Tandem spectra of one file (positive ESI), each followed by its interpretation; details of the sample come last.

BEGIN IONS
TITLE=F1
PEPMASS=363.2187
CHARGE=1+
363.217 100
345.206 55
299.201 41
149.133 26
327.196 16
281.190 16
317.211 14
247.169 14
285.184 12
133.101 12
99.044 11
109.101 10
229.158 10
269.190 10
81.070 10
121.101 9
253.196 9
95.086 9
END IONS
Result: By mass alone: 149.133 C11H17+, 133.101 C10H13+, 109.101 C8H13+, 99.044 C5H7O2+, 81.070 C6H9+. Formula: undetermined. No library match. RT = 11.2 min

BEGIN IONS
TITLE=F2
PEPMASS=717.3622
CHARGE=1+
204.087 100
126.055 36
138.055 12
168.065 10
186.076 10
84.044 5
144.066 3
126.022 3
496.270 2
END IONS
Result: By mass alone: 168.065 C8H10NO3+, 138.055 C7H8NO2+, 126.055 C6H8NO2+. Ranked ion formulas (unconfirmed): C34H57N2O12S+ (100% of fragment height). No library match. RT = 11.2 min

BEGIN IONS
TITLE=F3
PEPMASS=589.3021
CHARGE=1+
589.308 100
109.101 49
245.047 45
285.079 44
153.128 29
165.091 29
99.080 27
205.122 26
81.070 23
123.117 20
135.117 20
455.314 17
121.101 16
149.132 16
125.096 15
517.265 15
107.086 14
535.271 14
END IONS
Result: Mass differences fit 3 H2O to 535.271. By mass alone: 153.128 C10H17O+, 123.117 C9H15+, 109.101 C8H13+, 99.080 C6H11O+, 81.070 C6H9+. Ranked ion formulas (unconfirmed): C33H41N4O6+ (92% of fragment height). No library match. RT = 11.4 min

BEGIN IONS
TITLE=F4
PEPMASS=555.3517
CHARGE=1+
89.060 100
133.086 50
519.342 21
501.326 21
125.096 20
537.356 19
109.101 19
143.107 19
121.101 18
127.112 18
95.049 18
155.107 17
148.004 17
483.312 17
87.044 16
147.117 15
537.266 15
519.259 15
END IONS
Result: By mass alone: 143.107 C8H15O2+, 133.086 C6H13O3+, 125.096 C8H13O+, 109.101 C8H13+, 89.060 C4H9O2+. Ranked ion formulas (unconfirmed): C30H51O9+ (73% of fragment height). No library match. RT = 11.2 min

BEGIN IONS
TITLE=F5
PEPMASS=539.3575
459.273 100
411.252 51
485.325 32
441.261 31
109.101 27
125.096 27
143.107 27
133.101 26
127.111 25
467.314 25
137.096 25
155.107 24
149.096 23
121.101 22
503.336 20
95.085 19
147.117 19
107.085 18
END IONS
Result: Mass differences fit 2 H2O to 503.336, 3 H2O to 485.325. Peaks explained: 485.325 C30H45O5+, 459.273 C27H39O6+. C30H51O8+; most likely C30H50O8 as [M+H]+. No structure assigned. Confidence 0.82. RT = 11.4 min

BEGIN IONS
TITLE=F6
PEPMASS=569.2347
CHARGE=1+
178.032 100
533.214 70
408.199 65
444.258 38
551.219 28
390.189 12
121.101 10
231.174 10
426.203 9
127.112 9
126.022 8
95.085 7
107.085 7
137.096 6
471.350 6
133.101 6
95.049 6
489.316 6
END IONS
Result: Mass differences fit 2 H2O to 533.214. By mass alone: 137.096 C9H13O+, 127.112 C8H15O+, 121.101 C9H13+, 107.085 C8H11+, 95.085 C7H11+. Formula: undetermined. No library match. RT = 11.1 min

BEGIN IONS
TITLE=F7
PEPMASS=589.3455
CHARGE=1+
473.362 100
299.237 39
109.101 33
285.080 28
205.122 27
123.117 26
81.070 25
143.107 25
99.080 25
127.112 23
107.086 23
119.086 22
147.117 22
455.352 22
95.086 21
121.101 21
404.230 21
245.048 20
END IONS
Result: By mass alone: 143.107 C8H15O2+, 123.117 C9H15+, 109.101 C8H13+, 99.080 C6H11O+, 81.070 C6H9+. Formula: undetermined. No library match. RT = 11.1 min

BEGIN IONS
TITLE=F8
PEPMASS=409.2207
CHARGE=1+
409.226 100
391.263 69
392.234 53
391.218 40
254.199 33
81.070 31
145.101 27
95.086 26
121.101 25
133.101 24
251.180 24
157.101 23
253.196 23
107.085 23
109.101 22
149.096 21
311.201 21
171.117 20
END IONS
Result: By mass alone: 145.101 C11H13+, 133.101 C10H13+, 121.101 C9H13+, 95.086 C7H11+, 81.070 C6H9+. Formula: undetermined. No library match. RT = 11.2 min

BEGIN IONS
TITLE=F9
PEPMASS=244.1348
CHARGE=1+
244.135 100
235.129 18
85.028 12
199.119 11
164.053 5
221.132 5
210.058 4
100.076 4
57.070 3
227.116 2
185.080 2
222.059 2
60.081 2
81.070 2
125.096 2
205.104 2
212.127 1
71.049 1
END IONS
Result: By mass alone: 100.076 C5H10NO+, 85.028 C4H5O2+, 81.070 C6H9+, 60.081 C3H10N+, 57.070 C4H9+. Formula: undetermined. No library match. RT = 11.4 min

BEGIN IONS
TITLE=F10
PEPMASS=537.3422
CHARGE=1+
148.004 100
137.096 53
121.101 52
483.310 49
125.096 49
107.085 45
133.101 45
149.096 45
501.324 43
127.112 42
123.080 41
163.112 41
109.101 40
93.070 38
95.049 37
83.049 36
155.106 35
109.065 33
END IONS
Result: Mass differences fit 3 H2O to 483.310. Fragments: 483.310 C30H43O5+, 137.096 C9H13O+, 133.101 C10H13+, 125.096 C8H13O+, 121.101 C9H13+, 107.085 C8H11+. C30H49O8+; most likely C30H48O8 as [M+H]+. No structure assigned. Confidence 0.84. RT = 11.1 min

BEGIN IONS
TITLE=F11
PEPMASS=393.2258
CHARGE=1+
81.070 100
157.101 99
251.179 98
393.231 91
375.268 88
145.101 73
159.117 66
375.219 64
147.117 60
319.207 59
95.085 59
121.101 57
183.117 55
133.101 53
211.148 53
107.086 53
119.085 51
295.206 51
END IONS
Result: Main product ions: 251.179 C19H23+, 157.101 C12H13+, 81.070 C6H9+. C22H33O6+; most likely C22H32O6 as [M+H]+. No structure assigned. Confidence 0.83. RT = 11.4 min

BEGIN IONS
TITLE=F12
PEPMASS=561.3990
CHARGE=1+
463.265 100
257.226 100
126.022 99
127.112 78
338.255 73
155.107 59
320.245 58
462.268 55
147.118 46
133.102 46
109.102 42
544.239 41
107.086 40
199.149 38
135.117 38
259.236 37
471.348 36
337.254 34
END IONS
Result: By mass alone: 155.107 C9H15O2+, 133.102 C10H13+, 127.112 C8H15O+, 109.102 C8H13+, 107.086 C8H11+. Formula: undetermined. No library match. RT = 11.2 min

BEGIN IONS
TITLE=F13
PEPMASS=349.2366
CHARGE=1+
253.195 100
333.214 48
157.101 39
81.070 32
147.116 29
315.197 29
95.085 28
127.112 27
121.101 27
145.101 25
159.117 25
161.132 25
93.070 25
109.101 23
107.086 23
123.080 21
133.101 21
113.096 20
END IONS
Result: Assigned ions: 253.195 C19H25+, 157.101 C12H13+, 81.070 C6H9+. C21H33O4+; most likely C21H32O4 as [M+H]+. No structure assigned. Confidence 0.85. RT = 11.1 min.
Structure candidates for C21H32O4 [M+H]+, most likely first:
  17alpha,21-Dihydroxypregnenolone, CC12CCC(O)CC1=CCC1C2CCC2(C)C1CCC2(O)C(=O)CO 0.14
  5beta-dihydrocorticosterone, CC12CC(O)C3C(CCC4CC(=O)CCC43C)C1CCC2C(=O)CO 0.04
  CC(=O)OC1CC(O)CC2=CCC3C4CCC(O)C4(C)CCC3C21C 0.03
  none of these 0.79

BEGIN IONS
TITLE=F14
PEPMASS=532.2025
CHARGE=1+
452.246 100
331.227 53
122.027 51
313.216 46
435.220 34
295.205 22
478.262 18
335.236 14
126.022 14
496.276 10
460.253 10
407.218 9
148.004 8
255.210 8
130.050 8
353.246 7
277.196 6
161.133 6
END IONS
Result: Mass differences fit SO3 to 452.246. By mass alone: 161.133 C12H17+, 130.050 C5H8NO3+. Formula: undetermined. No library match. RT = 11.4 min

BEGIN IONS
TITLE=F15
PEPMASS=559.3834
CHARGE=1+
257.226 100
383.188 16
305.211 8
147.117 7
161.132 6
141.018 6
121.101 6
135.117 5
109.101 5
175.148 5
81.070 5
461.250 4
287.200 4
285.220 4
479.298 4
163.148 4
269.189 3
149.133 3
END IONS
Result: Ranked ion formulas (unconfirmed): C30H55O9+ (85% of fragment height). If right, neutral C30H54O9, [M+H]+. If C30H55O9+: main product ions: 305.211 C19H29O3+, 257.226 C19H29+, 161.132 C12H17+, 147.117 C11H15+. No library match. RT = 11.4 min

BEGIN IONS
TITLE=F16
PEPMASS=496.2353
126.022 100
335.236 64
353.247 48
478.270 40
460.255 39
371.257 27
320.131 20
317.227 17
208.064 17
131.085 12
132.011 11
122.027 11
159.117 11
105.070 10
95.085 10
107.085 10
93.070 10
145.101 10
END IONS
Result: By mass alone: 159.117 C12H15+, 131.085 C10H11+, 107.085 C8H11+, 105.070 C8H9+, 95.085 C7H11+. Ranked ion formulas (unconfirmed): C25H38NO7S+ (83% of fragment height). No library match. RT = 11.2 min

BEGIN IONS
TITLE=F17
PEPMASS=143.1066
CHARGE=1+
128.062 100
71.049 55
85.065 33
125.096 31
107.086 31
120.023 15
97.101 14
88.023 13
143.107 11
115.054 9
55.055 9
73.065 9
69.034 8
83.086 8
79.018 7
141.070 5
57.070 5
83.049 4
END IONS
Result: Mass differences fit H2O to 125.096, 2 H2O to 107.086, CH2O2 to 97.101. Main product ions: 125.096 C8H13O+, 107.086 C8H11+, 85.065 C5H9O+, 71.049 C4H7O+. Composition C8H15O2+; not identified further. Confidence 1.00. RT = 11.3 min

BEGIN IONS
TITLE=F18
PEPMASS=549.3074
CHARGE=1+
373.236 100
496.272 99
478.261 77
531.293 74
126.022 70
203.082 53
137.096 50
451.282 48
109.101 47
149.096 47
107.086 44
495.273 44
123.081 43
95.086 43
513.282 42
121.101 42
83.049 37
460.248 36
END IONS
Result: By mass alone: 149.096 C10H13O+, 137.096 C9H13O+, 123.081 C8H11O+, 109.101 C8H13+, 107.086 C8H11+. Formula: undetermined. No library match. RT = 11.5 min

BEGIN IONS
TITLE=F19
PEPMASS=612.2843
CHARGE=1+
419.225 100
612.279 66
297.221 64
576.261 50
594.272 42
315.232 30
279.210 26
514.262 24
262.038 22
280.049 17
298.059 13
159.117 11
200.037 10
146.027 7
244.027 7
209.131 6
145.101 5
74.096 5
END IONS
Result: By mass alone: 159.117 C12H15+, 145.101 C11H13+. Ranked ion formulas (unconfirmed): C30H46NO10S+ (95% of fragment height). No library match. RT = 11.2 min

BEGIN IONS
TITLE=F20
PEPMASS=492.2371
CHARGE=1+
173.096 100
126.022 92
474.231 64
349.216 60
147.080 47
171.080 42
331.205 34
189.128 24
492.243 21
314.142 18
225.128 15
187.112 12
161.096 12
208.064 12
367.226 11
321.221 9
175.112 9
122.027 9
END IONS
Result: Formula: undetermined. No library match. RT = 11.1 min

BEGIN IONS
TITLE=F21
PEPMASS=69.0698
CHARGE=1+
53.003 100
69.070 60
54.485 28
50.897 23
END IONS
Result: Best ion formula, uncertain: C5H9+. Possibly formed in the source. RT = 11.5 min

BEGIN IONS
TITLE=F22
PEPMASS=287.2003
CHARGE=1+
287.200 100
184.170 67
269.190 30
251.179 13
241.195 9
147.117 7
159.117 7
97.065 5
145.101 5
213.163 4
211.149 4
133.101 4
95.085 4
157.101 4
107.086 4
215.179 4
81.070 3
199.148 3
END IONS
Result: Mass differences fit H2O to 269.190, 2 H2O to 251.179, CH2O2 to 241.195. Fragment formulas: 269.190 C19H25O+, 251.179 C19H23+, 241.195 C18H25+, 159.117 C12H15+, 147.117 C11H15+, 97.065 C6H9O+. Composition C19H27O2+; not identified further. RT = 11.3 min

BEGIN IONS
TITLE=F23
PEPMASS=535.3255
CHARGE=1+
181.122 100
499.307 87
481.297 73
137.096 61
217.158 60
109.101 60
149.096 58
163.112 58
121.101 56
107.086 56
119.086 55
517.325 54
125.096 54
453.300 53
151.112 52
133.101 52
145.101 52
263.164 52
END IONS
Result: Fragments: 499.307 C30H43O6+, 181.122 C11H17O2+. Best ion formula, uncertain: C30H47O8+. Confidence 0.61. RT = 11.2 min.
Structure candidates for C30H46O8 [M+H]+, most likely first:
  Cucurbitacin H, CC1(C)C(=O)C(O)CC2C1=CCC1C2(C)C(=O)CC2(C)C(C(C)(O)C(=O)CC(O)C(C)(C)O)C(O)CC12C 0.14
  CC(C)(O)C(O)CC(=O)C(C)(O)C1C(O)CC2(C)C3CC=C4C(CC(=O)C(O)C4(C)C)C3(C)C(=O)CC12C 0.06
  none of these 0.80

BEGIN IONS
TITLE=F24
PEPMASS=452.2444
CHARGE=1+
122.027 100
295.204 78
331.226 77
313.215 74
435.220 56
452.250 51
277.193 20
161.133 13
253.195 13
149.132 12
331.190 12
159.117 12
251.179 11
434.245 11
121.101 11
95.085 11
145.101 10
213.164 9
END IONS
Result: By mass alone: 161.133 C12H17+, 159.117 C12H15+, 149.132 C11H17+, 121.101 C9H13+, 95.085 C7H11+. Formula: undetermined. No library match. RT = 11.5 min

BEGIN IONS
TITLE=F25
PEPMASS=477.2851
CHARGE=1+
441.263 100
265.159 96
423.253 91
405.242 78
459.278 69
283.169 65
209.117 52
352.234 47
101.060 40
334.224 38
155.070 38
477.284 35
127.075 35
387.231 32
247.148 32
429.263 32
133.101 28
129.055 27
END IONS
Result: Mass differences fit 3 H2O to 423.253. Main product ions: 441.263 C27H37O5+, 423.253 C27H35O4+, 405.242 C27H33O3+, 283.169 C19H23O2+, 209.117 C12H17O3+, 101.060 C5H9O2+. Best ion formula, uncertain: C27H41O7+. Confidence 0.69. RT = 11.2 min.
Structure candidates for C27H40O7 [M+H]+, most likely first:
  lucidenic acid C, CC(CCC(=O)O)C1CC(=O)C2(C)C3=C(C(=O)C(O)C12C)C1(C)CCC(O)C(C)(C)C1CC3O 0.21
  20-hydroxylucidenic acid N, CC(O)(CCC(=O)O)C1CC(=O)C2(C)C3=C(C(=O)CC12C)C1(C)CCC(O)C(C)(C)C1CC3O 0.04
  Lucidenic acid H, CC(CCC(=O)O)C1CC(=O)C2(C)C3=C(C(=O)CC12C)C1(C)CCC(O)C(C)(CO)C1CC3O 0.04
  none of these 0.71

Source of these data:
Organism: Homo sapiens
Preparation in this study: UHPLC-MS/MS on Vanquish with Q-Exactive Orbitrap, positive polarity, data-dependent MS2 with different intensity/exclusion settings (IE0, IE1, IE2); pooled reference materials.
Material: meconium
Method: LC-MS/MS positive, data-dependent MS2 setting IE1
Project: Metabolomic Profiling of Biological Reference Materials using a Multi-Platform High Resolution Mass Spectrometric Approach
